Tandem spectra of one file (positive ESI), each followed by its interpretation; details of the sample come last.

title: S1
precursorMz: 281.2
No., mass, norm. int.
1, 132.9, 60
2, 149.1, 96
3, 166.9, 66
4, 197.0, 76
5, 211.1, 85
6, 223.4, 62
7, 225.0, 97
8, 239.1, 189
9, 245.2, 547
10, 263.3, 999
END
Best ion formula, uncertain: C18H33O2+. The call may need more than this one scan. RT = 5017 s CE 35.

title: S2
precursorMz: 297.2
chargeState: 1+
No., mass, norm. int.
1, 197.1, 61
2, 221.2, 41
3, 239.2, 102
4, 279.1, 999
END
Best ion formula, uncertain: C18H33O3+. The call may need more than this one scan. RT = 5004 s CE 35.

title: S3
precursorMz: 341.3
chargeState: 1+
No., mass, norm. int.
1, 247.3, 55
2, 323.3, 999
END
Best ion formula, uncertain: C23H33O2+. The call may need more than this one scan. RT = 5037 s CE 35.

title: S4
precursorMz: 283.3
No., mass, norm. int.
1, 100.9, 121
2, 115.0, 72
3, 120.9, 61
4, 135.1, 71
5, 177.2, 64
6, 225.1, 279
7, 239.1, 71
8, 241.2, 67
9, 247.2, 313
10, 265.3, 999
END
Best ion formula, uncertain: C18H35O2+. The call may need more than this one scan. The spectrum may be mixed. RT = 5057 s CE 35.

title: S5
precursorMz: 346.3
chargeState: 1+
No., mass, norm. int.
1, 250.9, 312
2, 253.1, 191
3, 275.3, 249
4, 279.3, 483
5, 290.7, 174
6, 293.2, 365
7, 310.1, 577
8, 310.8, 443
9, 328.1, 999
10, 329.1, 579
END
Best ion formula, uncertain: C18H36NO5+. The call may need more than this one scan. RT = 5043 s CE 35.

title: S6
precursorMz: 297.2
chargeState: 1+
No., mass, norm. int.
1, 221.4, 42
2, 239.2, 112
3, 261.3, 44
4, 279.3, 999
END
Best ion formula, uncertain: C18H33O3+. This scan alone may not settle the call. RT = 5027 s CE 35.

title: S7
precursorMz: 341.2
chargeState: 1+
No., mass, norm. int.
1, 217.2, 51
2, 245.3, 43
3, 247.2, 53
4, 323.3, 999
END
Best ion formula, uncertain: C23H33O2+. The call may need more than this one scan. RT = 5035 s CE 35.

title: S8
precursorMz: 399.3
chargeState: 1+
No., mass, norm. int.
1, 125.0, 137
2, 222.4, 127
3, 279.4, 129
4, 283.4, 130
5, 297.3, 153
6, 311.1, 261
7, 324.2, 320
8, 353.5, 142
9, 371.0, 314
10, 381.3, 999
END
Best ion formula, uncertain: C25H35O4+. The call may need more than this one scan. RT = 5079 s CE 35.

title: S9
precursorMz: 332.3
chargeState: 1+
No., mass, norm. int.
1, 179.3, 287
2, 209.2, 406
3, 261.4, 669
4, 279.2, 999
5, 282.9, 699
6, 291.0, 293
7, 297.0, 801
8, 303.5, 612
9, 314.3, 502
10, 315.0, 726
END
Best ion formula, uncertain: C18H38NO4+. The call may need more than this one scan. RT = 5075 s CE 35.

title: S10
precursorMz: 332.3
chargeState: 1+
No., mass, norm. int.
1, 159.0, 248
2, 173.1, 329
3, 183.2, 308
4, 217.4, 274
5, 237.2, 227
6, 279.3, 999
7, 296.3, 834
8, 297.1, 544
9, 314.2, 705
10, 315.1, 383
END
Best ion formula, uncertain: C18H38NO4+. The call may need more than this one scan. RT = 4997 s CE 35.

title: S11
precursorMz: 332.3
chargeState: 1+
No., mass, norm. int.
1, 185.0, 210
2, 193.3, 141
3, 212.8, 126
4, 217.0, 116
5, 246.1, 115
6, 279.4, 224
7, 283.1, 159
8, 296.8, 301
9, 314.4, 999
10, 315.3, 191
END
Best ion formula, uncertain: C18H38NO4+. The call may need more than this one scan. RT = 5026 s CE 35.

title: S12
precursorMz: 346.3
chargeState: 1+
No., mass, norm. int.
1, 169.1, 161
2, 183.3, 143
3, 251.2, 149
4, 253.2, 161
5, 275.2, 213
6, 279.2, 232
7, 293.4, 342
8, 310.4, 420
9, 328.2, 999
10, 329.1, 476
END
Best ion formula, uncertain: C18H36NO5+. The call may need more than this one scan. RT = 5023 s CE 35.

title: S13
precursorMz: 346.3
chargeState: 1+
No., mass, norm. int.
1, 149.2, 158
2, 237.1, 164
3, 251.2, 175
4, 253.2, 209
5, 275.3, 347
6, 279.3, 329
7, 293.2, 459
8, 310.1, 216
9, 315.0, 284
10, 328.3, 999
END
Best ion formula, uncertain: C18H36NO5+. The call may need more than this one scan. RT = 4998 s CE 35.

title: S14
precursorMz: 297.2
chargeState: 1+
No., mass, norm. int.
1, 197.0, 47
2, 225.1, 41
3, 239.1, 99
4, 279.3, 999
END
Best ion formula, uncertain: C18H33O3+. The call may need more than this one scan. RT = 5080 s CE 35.

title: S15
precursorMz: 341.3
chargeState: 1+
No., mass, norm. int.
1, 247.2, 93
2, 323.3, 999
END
Best ion formula, uncertain: C23H33O2+. The call may need more than this one scan. RT = 5012 s CE 35.

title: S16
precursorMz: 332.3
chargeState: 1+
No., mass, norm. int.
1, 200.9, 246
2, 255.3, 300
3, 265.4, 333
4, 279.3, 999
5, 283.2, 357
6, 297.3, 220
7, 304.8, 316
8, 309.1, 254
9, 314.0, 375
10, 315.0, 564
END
Best ion formula, uncertain: C18H38NO4+. The call may need more than this one scan. RT = 5022 s CE 35.

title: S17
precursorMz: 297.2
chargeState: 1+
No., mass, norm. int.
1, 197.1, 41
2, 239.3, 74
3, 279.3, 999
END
Best ion formula, uncertain: C18H33O3+. This scan alone may not settle the call. RT = 5006 s CE 35.

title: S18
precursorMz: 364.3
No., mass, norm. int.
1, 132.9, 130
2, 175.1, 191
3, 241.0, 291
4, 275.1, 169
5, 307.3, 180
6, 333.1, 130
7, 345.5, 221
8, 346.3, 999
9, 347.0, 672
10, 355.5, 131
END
Best ion formula, uncertain: C18H38NO6+. The call may need more than this one scan. RT = 5036 s CE 35.

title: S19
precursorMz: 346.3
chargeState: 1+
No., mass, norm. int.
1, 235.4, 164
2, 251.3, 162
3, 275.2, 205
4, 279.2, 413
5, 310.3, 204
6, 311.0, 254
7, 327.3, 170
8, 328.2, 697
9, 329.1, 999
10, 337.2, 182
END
Best ion formula, uncertain: C18H36NO5+. The call may need more than this one scan. RT = 5019 s CE 35.

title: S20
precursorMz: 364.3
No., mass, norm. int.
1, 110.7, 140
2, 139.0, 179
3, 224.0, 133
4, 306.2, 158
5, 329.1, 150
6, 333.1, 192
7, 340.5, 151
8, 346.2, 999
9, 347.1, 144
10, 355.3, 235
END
Best ion formula, uncertain: C18H38NO6+. The call may need more than this one scan. RT = 5084 s CE 35.

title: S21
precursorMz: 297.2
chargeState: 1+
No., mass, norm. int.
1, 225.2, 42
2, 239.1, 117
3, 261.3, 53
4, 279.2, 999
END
Best ion formula, uncertain: C18H33O3+. The call may need more than this one scan. RT = 5052 s CE 35.

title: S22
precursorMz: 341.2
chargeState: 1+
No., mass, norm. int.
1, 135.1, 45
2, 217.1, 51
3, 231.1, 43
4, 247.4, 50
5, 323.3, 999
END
Best ion formula, uncertain: C23H33O2+. The call may need more than this one scan. RT = 5062 s CE 35.

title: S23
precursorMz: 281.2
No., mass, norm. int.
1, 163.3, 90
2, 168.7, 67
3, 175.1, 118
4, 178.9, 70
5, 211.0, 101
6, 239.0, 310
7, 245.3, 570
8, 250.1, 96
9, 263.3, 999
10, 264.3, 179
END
Best ion formula, uncertain: C18H33O2+. The call may need more than this one scan. RT = 5085 s CE 35.

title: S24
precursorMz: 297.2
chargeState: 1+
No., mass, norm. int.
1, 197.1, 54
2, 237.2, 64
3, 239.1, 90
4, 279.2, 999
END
Best ion formula, uncertain: C18H33O3+. This scan alone may not settle the call. RT = 5029 s CE 35.

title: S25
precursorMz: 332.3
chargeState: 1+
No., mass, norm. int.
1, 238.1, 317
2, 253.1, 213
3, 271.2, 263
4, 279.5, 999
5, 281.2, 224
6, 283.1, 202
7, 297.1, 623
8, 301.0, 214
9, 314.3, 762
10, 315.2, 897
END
Best ion formula, uncertain: C18H38NO4+. The call may need more than this one scan. RT = 5049 s CE 35.

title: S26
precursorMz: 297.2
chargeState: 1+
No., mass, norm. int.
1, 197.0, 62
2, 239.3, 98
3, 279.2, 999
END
Best ion formula, uncertain: C18H33O3+. This scan alone may not settle the call. RT = 5054 s CE 35.

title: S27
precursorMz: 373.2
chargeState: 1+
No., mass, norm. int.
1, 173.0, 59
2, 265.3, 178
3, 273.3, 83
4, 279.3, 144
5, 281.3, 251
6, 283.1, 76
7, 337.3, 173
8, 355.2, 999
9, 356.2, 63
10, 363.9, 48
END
Best ion formula, uncertain: C23H33O4+. The call may need more than this one scan. RT = 5055 s CE 35.

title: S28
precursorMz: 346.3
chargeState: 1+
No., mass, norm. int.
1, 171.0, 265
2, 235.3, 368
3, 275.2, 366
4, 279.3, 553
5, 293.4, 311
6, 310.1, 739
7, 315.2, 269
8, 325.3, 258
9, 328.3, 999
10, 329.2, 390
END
Best ion formula, uncertain: C18H36NO5+. The call may need more than this one scan. RT = 5048 s CE 35.

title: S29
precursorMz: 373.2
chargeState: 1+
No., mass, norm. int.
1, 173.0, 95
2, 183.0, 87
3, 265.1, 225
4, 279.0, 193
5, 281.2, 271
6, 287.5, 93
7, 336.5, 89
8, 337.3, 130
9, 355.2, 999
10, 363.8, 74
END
Best ion formula, uncertain: C23H33O4+. The call may need more than this one scan. RT = 5034 s CE 35.

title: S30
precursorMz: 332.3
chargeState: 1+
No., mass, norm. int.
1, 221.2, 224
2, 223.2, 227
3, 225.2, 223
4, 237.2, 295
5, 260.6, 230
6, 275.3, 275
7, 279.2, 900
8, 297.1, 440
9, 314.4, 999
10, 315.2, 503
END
Best ion formula, uncertain: C18H38NO4+. The call may need more than this one scan. RT = 5046 s CE 35.

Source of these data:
Mass spectrometer: LTQ-FT (Thermo Fisher Scientific)
This injection: blank or medium control
Project: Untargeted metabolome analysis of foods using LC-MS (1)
